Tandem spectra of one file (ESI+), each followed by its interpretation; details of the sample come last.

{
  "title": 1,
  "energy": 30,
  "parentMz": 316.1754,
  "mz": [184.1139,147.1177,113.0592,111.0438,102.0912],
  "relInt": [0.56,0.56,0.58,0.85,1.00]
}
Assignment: Ion formula probably C15H26NO6+. A better scan would help confirm this. The spectrum may be mixed. It comes off at 2.8 min.
Peak formulas, by exact mass: 113.0592 = C6H9O2+; 111.0438 = C6H7O2+; 102.0912 = C5H12NO+

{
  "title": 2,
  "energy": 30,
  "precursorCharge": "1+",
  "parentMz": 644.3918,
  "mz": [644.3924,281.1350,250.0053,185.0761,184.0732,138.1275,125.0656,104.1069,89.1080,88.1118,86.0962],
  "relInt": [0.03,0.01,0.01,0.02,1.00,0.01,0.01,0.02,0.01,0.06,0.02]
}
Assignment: Ion formula probably C33H59NO9P+. Another ion of the same compound would help confirm this. It comes off at 2.8 min.
Peak formulas, by exact mass: 644.3924 = precursor; 184.0732 = C5H15NO4P+; 88.1118 = C5H14N+

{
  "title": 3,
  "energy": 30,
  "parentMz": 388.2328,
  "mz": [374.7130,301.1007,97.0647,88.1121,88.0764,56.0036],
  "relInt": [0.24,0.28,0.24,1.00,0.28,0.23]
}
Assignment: Ion formula probably C19H34NO7+. Another ion of the same compound would help confirm this. The spectrum may be mixed. It comes off at 2.8 min.
Peak formulas, by exact mass: 97.0647 = C6H9O+; 88.1121 = C5H14N+; 88.0764 = C4H10NO+

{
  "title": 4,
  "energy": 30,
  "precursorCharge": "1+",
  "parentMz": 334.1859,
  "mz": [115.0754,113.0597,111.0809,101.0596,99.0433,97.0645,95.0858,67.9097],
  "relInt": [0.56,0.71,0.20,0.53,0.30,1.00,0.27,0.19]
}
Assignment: C15H28NO7+; most likely C15H24O7 as [M+NH4]+. No structure assigned. It comes off at 2.8 min.
Peak formulas, by exact mass: 115.0754 = C6H11O2+; 113.0597 = C6H9O2+; 111.0809 = C7H11O+; 101.0596 = C5H9O2+; 99.0433 = C5H7O2+; 97.0645 = C6H9O+; 95.0858 = C7H11+

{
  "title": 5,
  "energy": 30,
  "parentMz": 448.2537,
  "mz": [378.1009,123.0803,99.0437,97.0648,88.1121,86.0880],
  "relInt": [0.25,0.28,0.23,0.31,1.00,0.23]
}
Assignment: Ranked ion formulas (unconfirmed): C21H38NO9+, score 0.79. Under C21H38NO9+: fragment formulas: 123.0803 C8H11O+, 99.0437 C5H7O2+, 97.0648 C6H9O+. The spectrum may be mixed. It comes off at 2.8 min.

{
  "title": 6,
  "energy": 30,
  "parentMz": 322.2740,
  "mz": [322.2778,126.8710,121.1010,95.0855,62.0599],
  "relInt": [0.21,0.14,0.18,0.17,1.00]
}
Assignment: A weak lead: NAE 18:3, C20H35NO2, [M+H]+. The spectrum may be mixed. It comes off at 2.8 min.
Peak formulas, by exact mass: 121.1010 = C9H13+; 95.0855 = C7H11+; 62.0599 = C2H8NO+

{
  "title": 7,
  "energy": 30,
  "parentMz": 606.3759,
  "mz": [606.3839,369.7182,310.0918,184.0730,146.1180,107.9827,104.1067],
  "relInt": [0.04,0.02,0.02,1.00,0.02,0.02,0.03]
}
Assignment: A weak lead: PC 22:2;O, C30H56NO9P, [M+H]+. It comes off at 2.8 min.
Peak formulas, by exact mass: 184.0730 = C5H15NO4P+

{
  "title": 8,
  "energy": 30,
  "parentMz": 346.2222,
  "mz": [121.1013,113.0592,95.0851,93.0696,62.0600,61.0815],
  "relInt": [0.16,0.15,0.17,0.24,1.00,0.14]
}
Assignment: C17H32NO6+; most likely C17H31NO6 as [M+H]+. No structure assigned. The spectrum may be mixed. It comes off at 2.8 min.
Chance of each structure for C17H31NO6 [M+H]+: CC(CCCCC=CC(=O)NCCO)OC1OC(C)C(O)CC1O (in silico) (15%); none of these (85%)
Peak formulas, by exact mass: 121.1013 = C9H13+; 113.0592 = C6H9O2+; 95.0851 = C7H11+; 93.0696 = C7H9+; 62.0600 = C2H8NO+

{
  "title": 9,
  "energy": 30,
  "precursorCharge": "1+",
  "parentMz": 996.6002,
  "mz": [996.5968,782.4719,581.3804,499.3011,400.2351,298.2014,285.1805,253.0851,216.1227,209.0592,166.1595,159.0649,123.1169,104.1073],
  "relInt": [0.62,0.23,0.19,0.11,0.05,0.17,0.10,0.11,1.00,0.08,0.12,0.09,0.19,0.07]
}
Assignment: Fragments with one fitting formula: 159.0649 C7H11O4+, 123.1169 C9H15+. It comes off at 2.8 min.

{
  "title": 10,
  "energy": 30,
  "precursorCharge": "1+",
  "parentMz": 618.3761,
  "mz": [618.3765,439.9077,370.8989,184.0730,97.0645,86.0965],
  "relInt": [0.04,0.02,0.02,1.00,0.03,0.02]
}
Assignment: Ion formula probably C31H57NO9P+. It comes off at 2.8 min.
Peak formulas, by exact mass: 618.3765 = precursor; 184.0730 = C5H15NO4P+

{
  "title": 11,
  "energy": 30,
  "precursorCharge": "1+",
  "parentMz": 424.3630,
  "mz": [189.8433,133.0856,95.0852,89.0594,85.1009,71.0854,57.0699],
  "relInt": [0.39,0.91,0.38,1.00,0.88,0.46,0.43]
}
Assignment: [M+NH4]+ of C22H46O6; probably Laureth-5, CCCCCCCCCCCCOCCOCCOCCOCCOCCO or a near isomer. The spectrum may be mixed. It comes off at 2.8 min.
Chance of each structure for C22H46O6 [M+NH4]+: Laureth-5, CCCCCCCCCCCCOCCOCCOCCOCCOCCO (72%); none of these (28%)
Peak formulas, by exact mass: 95.0852 = C7H11+; 85.1009 = C6H13+; 71.0854 = C5H11+; 57.0699 = C4H9+

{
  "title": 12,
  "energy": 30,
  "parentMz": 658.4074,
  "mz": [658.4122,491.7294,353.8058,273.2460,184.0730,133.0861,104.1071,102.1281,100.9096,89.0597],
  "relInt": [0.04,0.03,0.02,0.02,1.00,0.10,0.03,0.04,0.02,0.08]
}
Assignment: A weak lead: PS O-28:4, C34H60NO9P, [M+H]+. The spectrum may be mixed. It comes off at 2.8 min.
Peak formulas, by exact mass: 658.4122 = precursor; 184.0730 = C5H15NO4P+; 102.1281 = C6H16N+

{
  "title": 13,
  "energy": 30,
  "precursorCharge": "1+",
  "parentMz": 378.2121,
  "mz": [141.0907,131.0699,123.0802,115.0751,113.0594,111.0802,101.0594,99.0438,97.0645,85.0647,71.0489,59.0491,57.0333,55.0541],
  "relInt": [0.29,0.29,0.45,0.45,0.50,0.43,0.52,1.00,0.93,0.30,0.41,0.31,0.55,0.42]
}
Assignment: The ion is C17H32NO8+. A better scan would help confirm this. It comes off at 2.8 min.
Peak formulas, by exact mass: 141.0907 = C8H13O2+; 131.0699 = C6H11O3+; 123.0802 = C8H11O+; 115.0751 = C6H11O2+; 113.0594 = C6H9O2+; 111.0802 = C7H11O+; 101.0594 = C5H9O2+; 99.0438 = C5H7O2+; 97.0645 = C6H9O+; 85.0647 = C5H9O+; 71.0489 = C4H7O+; 59.0491 = C3H7O+; 57.0333 = C3H5O+; 55.0541 = C4H7+

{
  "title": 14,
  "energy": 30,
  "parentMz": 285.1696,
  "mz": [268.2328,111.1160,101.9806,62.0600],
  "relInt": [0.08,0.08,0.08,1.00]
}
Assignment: Ion formula probably C15H25O5+. A better scan would help confirm this. Much of the strong signal is not assigned to this ion. The spectrum may be mixed. It comes off at 2.8 min.

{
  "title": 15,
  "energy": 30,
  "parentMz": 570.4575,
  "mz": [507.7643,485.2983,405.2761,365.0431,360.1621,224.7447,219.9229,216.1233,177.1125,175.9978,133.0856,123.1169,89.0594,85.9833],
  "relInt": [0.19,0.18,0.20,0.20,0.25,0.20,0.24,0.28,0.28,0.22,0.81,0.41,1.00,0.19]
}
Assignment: The ion is C29H64NO9+. A better scan would help confirm this. The spectrum may be mixed. It comes off at 2.8 min.
Peak formulas, by exact mass: 216.1233 = C10H18NO4+; 177.1125 = C8H17O4+; 133.0856 = C6H13O3+; 123.1169 = C9H15+; 89.0594 = C4H9O2+

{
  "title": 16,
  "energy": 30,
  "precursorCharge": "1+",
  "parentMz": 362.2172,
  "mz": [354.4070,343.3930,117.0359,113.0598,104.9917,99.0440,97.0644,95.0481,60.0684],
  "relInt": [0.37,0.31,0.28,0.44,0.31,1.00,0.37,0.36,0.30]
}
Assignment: [M+NH4]+ of C17H28O7; best candidate, uncertain: [6-oxo-6-(2-prop-2-enoyloxyethoxy)hexyl] 6-hydroxyhexanoate, C=CC(=O)OCCOC(=O)CCCCCOC(=O)CCCCCO. It comes off at 2.8 min.
Chance of each structure for C17H28O7 [M+NH4]+: [6-oxo-6-(2-prop-2-enoyloxyethoxy)hexyl] 6-hydroxyhexanoate, C=CC(=O)OCCOC(=O)CCCCCOC(=O)CCCCCO (53%); none of these (47%)
Peak formulas, by exact mass: 113.0598 = C6H9O2+; 99.0440 = C5H7O2+; 97.0644 = C6H9O+; 95.0481 = C6H7O+

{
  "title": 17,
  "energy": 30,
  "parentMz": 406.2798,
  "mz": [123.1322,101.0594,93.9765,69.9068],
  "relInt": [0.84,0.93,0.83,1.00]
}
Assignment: Ion formula probably C20H40NO7+. Another ion of the same compound would help confirm this. Much of the strong signal is not assigned to this ion. The spectrum may be mixed. It comes off at 2.8 min.

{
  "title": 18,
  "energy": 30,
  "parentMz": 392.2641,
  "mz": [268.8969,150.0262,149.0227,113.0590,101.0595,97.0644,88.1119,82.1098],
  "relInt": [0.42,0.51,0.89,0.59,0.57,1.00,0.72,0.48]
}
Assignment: Ion formula probably C19H38NO7+. The spectrum may be mixed. It comes off at 2.8 min.
Peak formulas, by exact mass: 149.0227 = C8H5O3+; 113.0590 = C6H9O2+; 101.0595 = C5H9O2+; 97.0644 = C6H9O+; 88.1119 = C5H14N+

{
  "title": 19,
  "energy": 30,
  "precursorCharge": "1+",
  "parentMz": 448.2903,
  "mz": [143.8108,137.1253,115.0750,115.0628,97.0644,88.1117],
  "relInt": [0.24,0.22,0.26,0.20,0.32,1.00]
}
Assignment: Ranked ion formulas (unconfirmed): C22H42NO8+, score 0.67. Under C22H42NO8+: fragment formulas: 115.0750 C6H11O2+, 97.0644 C6H9O+. It comes off at 2.8 min.

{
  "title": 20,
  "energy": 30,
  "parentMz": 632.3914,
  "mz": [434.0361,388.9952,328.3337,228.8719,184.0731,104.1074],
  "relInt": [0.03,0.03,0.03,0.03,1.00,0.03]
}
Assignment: A weak lead: PS 26:1, C32H60NO10P, [M+H-H2O]+. It comes off at 2.8 min.
Peak formulas, by exact mass: 184.0731 = C5H15NO4P+

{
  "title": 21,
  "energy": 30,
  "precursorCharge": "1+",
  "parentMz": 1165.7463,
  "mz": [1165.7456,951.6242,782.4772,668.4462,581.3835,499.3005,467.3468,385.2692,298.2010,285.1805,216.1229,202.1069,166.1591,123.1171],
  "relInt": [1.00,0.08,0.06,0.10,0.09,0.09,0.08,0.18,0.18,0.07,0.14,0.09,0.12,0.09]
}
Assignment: Fragments with one fitting formula: 166.1591 C11H20N+, 123.1171 C9H15+. It comes off at 2.8 min.

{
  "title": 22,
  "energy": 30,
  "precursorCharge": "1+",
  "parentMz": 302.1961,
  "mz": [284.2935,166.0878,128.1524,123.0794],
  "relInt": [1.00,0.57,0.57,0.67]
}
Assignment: Ion formula probably C15H28NO5+. A better scan would help confirm this. Much of the strong signal is not assigned to this ion. It comes off at 2.8 min.

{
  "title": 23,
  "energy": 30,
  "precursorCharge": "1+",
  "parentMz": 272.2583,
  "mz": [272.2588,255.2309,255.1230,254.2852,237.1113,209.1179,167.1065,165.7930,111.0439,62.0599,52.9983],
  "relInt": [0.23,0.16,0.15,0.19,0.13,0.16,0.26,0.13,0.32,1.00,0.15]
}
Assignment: [M+H]+ of C16H33NO2; probably Myristoyl Ethanolamide, CCCCCCCCCCCCCC(=O)NCCO or a near isomer. The spectrum may be mixed. It comes off at 2.8 min.

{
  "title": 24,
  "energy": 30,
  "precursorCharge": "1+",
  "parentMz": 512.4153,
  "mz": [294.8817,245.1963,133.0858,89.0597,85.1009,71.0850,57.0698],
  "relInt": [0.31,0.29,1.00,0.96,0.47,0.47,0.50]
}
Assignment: Tentatively Dodecylheptaglycol, CCCCCCCCCCCCOCCOCCOCCOCCOCCOCCOCCO or a related isomer (C26H54O8, [M+NH4]+). It comes off at 2.8 min.
Chance of each structure for C26H54O8 [M+NH4]+: Dodecylheptaglycol, CCCCCCCCCCCCOCCOCCOCCOCCOCCOCCOCCO (51%); none of these (49%)
Peak formulas, by exact mass: 133.0858 = C6H13O3+; 89.0597 = C4H9O2+; 85.1009 = C6H13+; 71.0850 = C5H11+; 57.0698 = C4H9+

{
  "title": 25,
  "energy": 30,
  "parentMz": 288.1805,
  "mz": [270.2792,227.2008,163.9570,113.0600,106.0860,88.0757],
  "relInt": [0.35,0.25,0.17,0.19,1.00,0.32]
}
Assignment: Ion formula probably C14H26NO5+. A better scan would help confirm this. The spectrum may be mixed. It comes off at 2.8 min.
Peak formulas, by exact mass: 113.0600 = C6H9O2+ (loss of C8H17NO3); 106.0860 = C4H12NO2+ (loss of C10H14O3); 88.0757 = C4H10NO+

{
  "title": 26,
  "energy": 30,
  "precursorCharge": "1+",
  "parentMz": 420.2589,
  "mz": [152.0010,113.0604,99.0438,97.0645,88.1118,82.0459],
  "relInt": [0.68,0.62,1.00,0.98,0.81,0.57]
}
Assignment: Ion formula probably C20H38NO8+. It comes off at 2.8 min.
Peak formulas, by exact mass: 113.0604 = C6H9O2+; 99.0438 = C5H7O2+; 97.0645 = C6H9O+; 88.1118 = C5H14N+

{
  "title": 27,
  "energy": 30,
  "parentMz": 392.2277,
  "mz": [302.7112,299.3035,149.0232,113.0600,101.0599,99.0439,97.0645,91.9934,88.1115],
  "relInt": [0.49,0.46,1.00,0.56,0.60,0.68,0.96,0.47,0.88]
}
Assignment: Ion formula probably C18H34NO8+. It comes off at 2.8 min.
Peak formulas, by exact mass: 149.0232 = C8H5O3+; 113.0600 = C6H9O2+; 101.0599 = C5H9O2+; 99.0439 = C5H7O2+; 97.0645 = C6H9O+; 88.1115 = C5H14N+

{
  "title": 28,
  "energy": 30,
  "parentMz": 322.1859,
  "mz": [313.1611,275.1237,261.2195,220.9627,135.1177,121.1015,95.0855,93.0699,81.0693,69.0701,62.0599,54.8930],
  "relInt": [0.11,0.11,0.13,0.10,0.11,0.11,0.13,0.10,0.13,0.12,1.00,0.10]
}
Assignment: Ion formula probably C14H28NO7+. Another ion of the same compound would help confirm this. The spectrum may be mixed. It comes off at 2.8 min.
Peak formulas, by exact mass: 121.1015 = C9H13+; 95.0855 = C7H11+; 93.0699 = C7H9+; 81.0693 = C6H9+; 69.0701 = C5H9+; 62.0599 = C2H8NO+

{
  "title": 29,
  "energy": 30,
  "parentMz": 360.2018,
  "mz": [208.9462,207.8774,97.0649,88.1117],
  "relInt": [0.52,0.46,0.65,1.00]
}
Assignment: Ion formula probably C17H30NO7+. A better scan would help confirm this. The spectrum may be mixed. It comes off at 2.8 min.
Peak formulas, by exact mass: 97.0649 = C6H9O+; 88.1117 = C5H14N+

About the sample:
Sample origin: Caenorhabditis elegans
MS platform: Thermo Orbitrap ID-X Tribrid
Medium: NGM plates with OP50, 51 mM NaCl
Method: positive mode lipidomics, C18
Genotype: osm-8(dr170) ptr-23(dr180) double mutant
Time: day 1 adult
Material: whole worms (day 1 adults)
Sample: sample source: C.Elegans tissue
Project: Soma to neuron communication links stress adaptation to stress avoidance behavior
